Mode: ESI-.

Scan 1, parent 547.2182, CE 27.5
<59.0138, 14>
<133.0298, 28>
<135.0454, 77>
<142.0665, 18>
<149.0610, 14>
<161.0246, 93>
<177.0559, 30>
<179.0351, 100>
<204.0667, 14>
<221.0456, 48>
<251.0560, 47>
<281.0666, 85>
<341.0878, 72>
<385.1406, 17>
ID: Tentatively CC1=CC(=O)CC(C)(C)C1(O)C=CC(C)OC1OC(COC(=O)C=Cc2ccc(O)c(O)c2)C(O)C(O)C1O or a related isomer (C28H36O11, [M-H]-).
Fragment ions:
m/z 59.0138 C2H3O2-
m/z 133.0298 C8H5O2-
m/z 135.0454 C8H7O2-
m/z 149.0610 C9H9O2-
m/z 161.0246 C9H5O3-
m/z 177.0559 C10H9O3-
m/z 179.0351 C9H7O4-
m/z 221.0456 C11H9O5-
m/z 251.0560 C12H11O6-
m/z 281.0666 C13H13O7-
m/z 341.0878 C15H17O9-
Structure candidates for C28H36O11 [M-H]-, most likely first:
CC1=CC(=O)CC(C)(C)C1(O)C=CC(C)OC1OC(COC(=O)C=Cc2ccc(O)c(O)c2)C(O)C(O)C1O: 0.20
CC(=O)C=CC1=C(C)C(O)C(OC2OC(COC(=O)C=Cc3ccc(O)c(O)c3)C(O)C(O)C2O)CC1(C)C: 0.16
not listed: 0.64

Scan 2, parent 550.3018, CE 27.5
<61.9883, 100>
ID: Best ion formula, uncertain: C29H44NO9-.

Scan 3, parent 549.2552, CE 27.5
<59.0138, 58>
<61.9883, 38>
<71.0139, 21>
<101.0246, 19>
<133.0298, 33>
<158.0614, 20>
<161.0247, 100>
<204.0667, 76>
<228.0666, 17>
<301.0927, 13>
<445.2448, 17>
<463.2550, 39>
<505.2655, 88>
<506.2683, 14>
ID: Losses from the precursor: CO2 to 505.2655, C3H2O3 to 463.2550. Fragments with one fitting formula: 101.0246 C4H5O3-, 71.0139 C3H3O2-, 59.0138 C2H3O2-. No formula scored well. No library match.

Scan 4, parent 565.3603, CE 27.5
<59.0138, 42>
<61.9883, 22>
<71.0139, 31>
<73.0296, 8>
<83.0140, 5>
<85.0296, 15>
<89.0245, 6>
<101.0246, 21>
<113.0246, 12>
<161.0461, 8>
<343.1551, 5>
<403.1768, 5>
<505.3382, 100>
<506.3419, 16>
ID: Fragments with one fitting formula: 161.0461 C6H9O5-, 113.0246 C5H5O3-, 101.0246 C4H5O3-, 89.0245 C3H5O3-, 85.0296 C4H5O2-, 83.0140 C4H3O2-, 73.0296 C3H5O2-, 71.0139 C3H3O2-, 59.0138 C2H3O2-. Ranked ion formulas (unconfirmed): C28H53O11-, score 0.16. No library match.

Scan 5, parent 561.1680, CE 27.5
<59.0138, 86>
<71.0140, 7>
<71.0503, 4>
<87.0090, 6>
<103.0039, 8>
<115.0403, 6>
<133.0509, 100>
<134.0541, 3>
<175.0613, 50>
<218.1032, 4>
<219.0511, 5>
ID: Fragments with one fitting formula: 133.0509 C5H9O4-, 115.0403 C5H7O3-, 103.0039 C3H3O4-, 87.0090 C3H3O3-, 71.0140 C3H3O2-, 59.0138 C2H3O2-. No formula scored well. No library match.

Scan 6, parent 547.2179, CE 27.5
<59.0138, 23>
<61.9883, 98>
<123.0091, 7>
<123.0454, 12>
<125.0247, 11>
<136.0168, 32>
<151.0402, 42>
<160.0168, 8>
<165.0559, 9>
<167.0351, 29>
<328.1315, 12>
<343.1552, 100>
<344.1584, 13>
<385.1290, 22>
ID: Best ion formula, uncertain: C28H35O11-.
Fragment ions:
m/z 59.0138 C2H3O2-
m/z 123.0454 C7H7O2-
m/z 125.0247 C6H5O3-
m/z 136.0168 C7H4O3-•
m/z 151.0402 C8H7O3-
m/z 165.0559 C9H9O3-
m/z 167.0351 C8H7O4-
m/z 328.1315 C19H20O5-•
m/z 343.1552 C20H23O5-
m/z 385.1290 C21H21O7- (loss of C7H14O4)

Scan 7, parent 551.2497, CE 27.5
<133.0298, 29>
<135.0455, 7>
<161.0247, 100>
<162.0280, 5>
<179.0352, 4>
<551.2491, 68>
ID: Likely formula C28H40O11 ([M-H]-, ion C28H39O11-). Likely class: Prenol lipids.
Fragment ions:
m/z 133.0298 C8H5O2-
m/z 135.0455 C8H7O2-
m/z 161.0247 C9H5O3-
m/z 551.2491 precursor

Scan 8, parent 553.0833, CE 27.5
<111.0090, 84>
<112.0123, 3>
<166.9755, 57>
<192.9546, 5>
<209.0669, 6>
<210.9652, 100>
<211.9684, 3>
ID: Reads as inorganic or metal-containing ion.

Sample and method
Species named by the depositors: Ziziphus jujuba
Instrument: Q Exactive
Title: Reference metabolome of Ziziphus jujuba, several tissues, redundant spectra removed
